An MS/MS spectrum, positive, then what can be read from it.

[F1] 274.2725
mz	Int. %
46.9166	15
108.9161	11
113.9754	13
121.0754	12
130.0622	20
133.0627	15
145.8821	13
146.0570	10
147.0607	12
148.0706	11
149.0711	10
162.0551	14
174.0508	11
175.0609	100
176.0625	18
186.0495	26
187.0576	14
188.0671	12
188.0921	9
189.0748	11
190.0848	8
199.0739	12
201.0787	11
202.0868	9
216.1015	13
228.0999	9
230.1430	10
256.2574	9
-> Tentative composition C16H36NO2+. This scan alone may not settle the call. Some main peaks are unassigned, so the spectrum may be mixed. Elutes at 566 s.

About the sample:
Species named by the depositors: Homo sapiens
Instrument: maXis
Preparation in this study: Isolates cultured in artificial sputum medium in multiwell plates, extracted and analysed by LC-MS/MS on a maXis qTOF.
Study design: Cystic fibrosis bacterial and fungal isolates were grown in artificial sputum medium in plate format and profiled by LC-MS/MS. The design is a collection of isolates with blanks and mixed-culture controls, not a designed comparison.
Material: culture
Medium: artificial sputum medium
Dataset: CF Strains ASM Media
Keywords: Cystic Fibrosis, isolates, pathogen
